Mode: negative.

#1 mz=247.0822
mz:174.0553 ab:47
mz:152.0471 ab:74
mz:148.0761 ab:44
mz:139.0394 ab:91 C7H7O3- (C3H8O4 lost)
mz:136.9875 ab:117
mz:124.0478 ab:71
mz:123.0445 ab:999 C7H7O2- (C3H8O5 lost)
mz:122.0365 ab:52
mz:116.9278 ab:61
mz:111.0445 ab:386 C6H7O2- (C4H8O5 lost)
mz:111.0081 ab:386 C5H3O3- (C5H12O4 lost)
mz:109.0288 ab:202 C6H5O2- (C4H10O5 lost)
mz:96.9593 ab:50
mz:95.0495 ab:98 C6H7O- (C4H8O6 lost)
mz:93.0336 ab:34
mz:87.0445 ab:528 C4H7O2- (C6H8O5 lost)
mz:83.0132 ab:115 C4H3O2- (C6H12O5 lost)
mz:80.9642 ab:38
mz:79.9567 ab:151
mz:67.0182 ab:66 C4H3O- (C6H12O6 lost)
mz:65.0026 ab:613 C4HO- (C6H14O6 lost)
mz:59.0129 ab:34
Annotation: Tentative composition C10H15O7-. (p = 0.79). Energy setting: 50.

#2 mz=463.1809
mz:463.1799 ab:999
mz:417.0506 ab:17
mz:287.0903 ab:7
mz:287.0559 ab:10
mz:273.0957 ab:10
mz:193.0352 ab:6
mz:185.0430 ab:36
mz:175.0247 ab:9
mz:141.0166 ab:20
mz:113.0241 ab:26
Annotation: By mass alone: 113.0241 C5H5O3-. Energy setting: 25.

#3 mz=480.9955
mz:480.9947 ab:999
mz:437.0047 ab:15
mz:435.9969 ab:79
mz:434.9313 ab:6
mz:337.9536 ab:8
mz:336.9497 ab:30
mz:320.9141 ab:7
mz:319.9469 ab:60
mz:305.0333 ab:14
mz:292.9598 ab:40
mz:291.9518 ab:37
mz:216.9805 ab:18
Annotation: Reads as inorganic or metal-containing ion. A better scan would help confirm this. (p = 0.76). Energy setting: 10.

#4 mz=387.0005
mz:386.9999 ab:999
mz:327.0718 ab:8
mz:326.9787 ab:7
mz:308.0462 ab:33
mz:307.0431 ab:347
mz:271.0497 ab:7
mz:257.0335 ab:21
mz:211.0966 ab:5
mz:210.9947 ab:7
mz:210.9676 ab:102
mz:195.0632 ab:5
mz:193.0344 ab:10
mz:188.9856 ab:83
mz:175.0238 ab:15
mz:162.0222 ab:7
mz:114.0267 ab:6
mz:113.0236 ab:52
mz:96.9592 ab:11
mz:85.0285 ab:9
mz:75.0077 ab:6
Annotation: Losses from the precursor: SO3 to 307.0431, C6H8O6 to 210.9676. Energy setting: 20.

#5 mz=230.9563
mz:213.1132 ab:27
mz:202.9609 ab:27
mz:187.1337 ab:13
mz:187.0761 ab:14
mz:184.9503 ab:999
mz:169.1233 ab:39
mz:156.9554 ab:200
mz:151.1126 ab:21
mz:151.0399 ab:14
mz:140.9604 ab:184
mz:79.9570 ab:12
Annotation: Reads as inorganic or metal-containing ion. (p = 0.80). Energy setting: 25.

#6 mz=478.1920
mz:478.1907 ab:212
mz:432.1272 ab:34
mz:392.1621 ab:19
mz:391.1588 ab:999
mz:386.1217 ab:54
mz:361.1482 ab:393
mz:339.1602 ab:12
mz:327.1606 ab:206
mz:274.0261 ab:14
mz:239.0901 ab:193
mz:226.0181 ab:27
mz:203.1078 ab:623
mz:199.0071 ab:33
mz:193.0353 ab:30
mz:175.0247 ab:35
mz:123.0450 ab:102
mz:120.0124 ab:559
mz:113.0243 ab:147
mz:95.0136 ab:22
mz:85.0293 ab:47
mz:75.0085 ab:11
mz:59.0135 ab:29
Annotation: By mass alone: 113.0243 C5H5O3-. Candidate ion formulas, none certain: C24H32NO7S- (score 0.41, explains 98%). Energy setting: 30.

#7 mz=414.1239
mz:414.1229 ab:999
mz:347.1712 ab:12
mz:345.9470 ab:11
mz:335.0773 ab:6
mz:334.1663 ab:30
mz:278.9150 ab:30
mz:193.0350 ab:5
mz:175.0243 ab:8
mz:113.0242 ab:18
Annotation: Losses from the precursor: SO3 to 334.1663. By mass alone: 113.0242 C5H5O3-. Energy setting: 20.

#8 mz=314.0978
mz:314.1019 ab:22
mz:271.0277 ab:40
mz:246.0751 ab:11
mz:245.9755 ab:18
mz:235.0978 ab:22
mz:234.9750 ab:22
mz:234.0862 ab:11
mz:227.0373 ab:11
mz:179.0284 ab:999 C8H7N2OS- (C8H9NO lost)
mz:178.0206 ab:246 C8H6N2OS-•
mz:164.9273 ab:13
mz:164.0049 ab:112 C7H4N2OS-•
mz:162.9970 ab:82
mz:141.9943 ab:12
mz:113.0243 ab:19
mz:85.0293 ab:12
mz:59.0137 ab:12
Annotation: [M-H]- of C16H17N3O2S; best candidate, uncertain: Omeprazole 4-desmethylthioether, COc1ccc2nc(SCc3[nH]cc(C)c(=O)c3C)[nH]c2c1. Likely class: Benzimidazoles. (p = 0.50). Energy setting: 25.
Ranked candidates for C16H17N3O2S [M-H]-: Omeprazole 4-desmethylthioether, COc1ccc2nc(SCc3[nH]cc(C)c(=O)c3C)[nH]c2c1 (0.50) | COc1ccc2nc(SCc3nccc(OC)c3C)[nH]c2c1 (0.04) | other (0.46)

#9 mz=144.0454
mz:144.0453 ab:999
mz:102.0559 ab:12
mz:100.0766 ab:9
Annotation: Likely formula C9H7NO ([M-H]-, ion C9H6NO-). Energy setting: 20.

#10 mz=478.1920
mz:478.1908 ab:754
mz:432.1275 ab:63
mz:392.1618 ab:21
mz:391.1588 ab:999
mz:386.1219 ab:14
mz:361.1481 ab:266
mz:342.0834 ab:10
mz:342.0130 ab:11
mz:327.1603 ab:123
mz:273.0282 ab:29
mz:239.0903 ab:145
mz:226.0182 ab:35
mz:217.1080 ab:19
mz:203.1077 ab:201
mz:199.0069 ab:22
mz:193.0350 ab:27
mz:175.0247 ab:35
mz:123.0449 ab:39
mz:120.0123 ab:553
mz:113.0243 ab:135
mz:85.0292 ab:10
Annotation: By mass alone: 113.0243 C5H5O3-. Candidate ion formulas, none certain: C24H32NO7S- (score 0.39, explains 96%). Energy setting: 25.

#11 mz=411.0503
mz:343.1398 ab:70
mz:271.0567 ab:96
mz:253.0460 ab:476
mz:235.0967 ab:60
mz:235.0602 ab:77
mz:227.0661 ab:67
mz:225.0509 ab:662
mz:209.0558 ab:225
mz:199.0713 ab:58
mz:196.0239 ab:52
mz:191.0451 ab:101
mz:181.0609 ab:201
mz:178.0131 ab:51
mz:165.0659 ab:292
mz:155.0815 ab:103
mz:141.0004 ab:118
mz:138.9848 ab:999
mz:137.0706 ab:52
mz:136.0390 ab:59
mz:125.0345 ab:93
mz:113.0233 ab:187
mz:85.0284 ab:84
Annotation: Candidate ion formulas, none certain: C16H15N2O9S- (score 0.26, explains 94%). Energy setting: 30.

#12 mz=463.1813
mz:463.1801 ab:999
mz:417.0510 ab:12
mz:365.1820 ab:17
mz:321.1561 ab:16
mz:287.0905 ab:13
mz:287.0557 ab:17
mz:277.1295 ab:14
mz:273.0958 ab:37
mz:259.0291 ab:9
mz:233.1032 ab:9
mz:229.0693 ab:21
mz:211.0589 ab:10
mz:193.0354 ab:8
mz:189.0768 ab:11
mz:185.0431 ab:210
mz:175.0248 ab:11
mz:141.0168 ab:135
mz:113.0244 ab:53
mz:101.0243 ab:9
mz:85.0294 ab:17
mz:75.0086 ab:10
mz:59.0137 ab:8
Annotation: By mass alone: 113.0244 C5H5O3-, 85.0294 C4H5O2-. Energy setting: 30.

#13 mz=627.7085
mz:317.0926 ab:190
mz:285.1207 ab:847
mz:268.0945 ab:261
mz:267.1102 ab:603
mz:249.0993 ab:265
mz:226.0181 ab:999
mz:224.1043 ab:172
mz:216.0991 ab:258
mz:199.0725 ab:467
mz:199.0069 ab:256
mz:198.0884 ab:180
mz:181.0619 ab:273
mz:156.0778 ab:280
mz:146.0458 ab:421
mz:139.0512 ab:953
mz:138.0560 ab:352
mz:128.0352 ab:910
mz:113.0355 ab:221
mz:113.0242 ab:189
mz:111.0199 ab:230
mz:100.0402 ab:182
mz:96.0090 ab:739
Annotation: By mass alone: 128.0352 C5H6NO3-, 113.0242 C5H5O3-, 100.0402 C4H6NO2-, 96.0090 C4H2NO2-. Energy setting: 40.

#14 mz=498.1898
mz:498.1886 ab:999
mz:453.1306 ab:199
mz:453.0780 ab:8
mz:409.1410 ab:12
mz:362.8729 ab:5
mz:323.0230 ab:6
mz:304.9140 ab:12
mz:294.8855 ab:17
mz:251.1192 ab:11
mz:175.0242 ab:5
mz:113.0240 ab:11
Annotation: Losses from the precursor: C2H7N to 453.1306. By mass alone: 113.0240 C5H5O3-. Candidate ion formulas, none certain: C25H28N3O8- (score 0.10, explains 64%). Energy setting: 15.

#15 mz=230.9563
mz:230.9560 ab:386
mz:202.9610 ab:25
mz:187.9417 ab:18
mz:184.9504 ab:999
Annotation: Reads as inorganic or metal-containing ion. (p = 0.80). Energy setting: 10.

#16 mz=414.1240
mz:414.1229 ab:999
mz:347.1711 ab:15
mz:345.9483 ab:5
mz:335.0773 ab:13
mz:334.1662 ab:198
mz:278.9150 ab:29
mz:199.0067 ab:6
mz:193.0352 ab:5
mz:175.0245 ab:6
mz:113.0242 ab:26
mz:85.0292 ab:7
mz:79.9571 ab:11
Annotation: Losses from the precursor: SO3 to 334.1662. By mass alone: 113.0242 C5H5O3-. Candidate ion formulas, none certain: C18H24NO8S- (score 0.47, explains 76%). Energy setting: 25.

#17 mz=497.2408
mz:497.2395 ab:999 C25H37O10- (precursor)
mz:451.0562 ab:8
mz:429.2126 ab:9 C21H33O9- (C4H4O lost)
mz:429.1772 ab:7 C20H29O10- (C5H8 lost)
mz:429.0030 ab:7
mz:321.0963 ab:21 C16H17O7- (C9H20O3 lost)
mz:193.0352 ab:12 C6H9O7-
mz:175.0247 ab:21 C6H7O6-
mz:113.0243 ab:29 C5H5O3-
Annotation: Tentative composition C25H37O10-. (p = 0.68). Energy setting: 20.

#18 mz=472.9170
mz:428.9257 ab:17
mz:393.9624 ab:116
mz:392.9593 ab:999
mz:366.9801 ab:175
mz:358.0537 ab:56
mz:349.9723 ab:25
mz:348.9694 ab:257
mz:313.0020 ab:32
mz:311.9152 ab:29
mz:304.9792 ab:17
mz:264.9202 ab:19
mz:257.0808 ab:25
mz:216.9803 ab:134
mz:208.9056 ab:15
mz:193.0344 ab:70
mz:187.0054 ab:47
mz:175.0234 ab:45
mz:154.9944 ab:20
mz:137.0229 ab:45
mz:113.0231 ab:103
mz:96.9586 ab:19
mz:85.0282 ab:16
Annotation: Reads as inorganic or metal-containing ion. (p = 0.80). Energy setting: 25.

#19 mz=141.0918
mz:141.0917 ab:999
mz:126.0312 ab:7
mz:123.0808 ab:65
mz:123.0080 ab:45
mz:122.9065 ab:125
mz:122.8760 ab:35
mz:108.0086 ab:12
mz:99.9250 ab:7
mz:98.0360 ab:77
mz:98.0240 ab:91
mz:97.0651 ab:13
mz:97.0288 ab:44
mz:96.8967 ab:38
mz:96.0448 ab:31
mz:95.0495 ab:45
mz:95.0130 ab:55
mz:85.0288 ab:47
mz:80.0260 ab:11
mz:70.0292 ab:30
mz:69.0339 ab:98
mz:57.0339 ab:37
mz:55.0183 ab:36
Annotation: Likely formula C8H14O2 ([M-H]-, ion C8H13O2-). Energy setting: 30.

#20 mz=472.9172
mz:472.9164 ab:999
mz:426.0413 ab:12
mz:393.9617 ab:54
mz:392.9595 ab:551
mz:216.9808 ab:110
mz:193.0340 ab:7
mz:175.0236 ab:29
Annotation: Reads as inorganic or metal-containing ion. (p = 0.80). Energy setting: 10.

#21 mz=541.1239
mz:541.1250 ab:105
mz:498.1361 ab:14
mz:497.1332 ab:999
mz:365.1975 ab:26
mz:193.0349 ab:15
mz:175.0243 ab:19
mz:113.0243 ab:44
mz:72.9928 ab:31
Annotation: Losses from the precursor: CO2 to 497.1332. Candidate ion formulas, none certain: C23H25O15- (score 0.26, explains 85%). Energy setting: 25.

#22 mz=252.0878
mz:215.9089 ab:29
mz:213.9121 ab:18
mz:209.0126 ab:11
mz:207.1003 ab:12
mz:195.0635 ab:144
mz:167.0317 ab:21
mz:137.0598 ab:12
mz:126.9044 ab:71
mz:120.9371 ab:19
mz:116.9276 ab:12
mz:107.0856 ab:17
mz:99.9250 ab:21
mz:96.9592 ab:15
mz:79.9565 ab:12
mz:75.0272 ab:17
mz:74.0241 ab:999 C2H4NO2- (C10H10O3 lost)
mz:59.0129 ab:20
mz:57.0337 ab:12
Annotation: Tentative composition C12H14NO5-. Likely class: Carboxylic acids and derivatives. (p = 0.80). Energy setting: 30.

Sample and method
Organism listed for the study: Homo sapiens
Study: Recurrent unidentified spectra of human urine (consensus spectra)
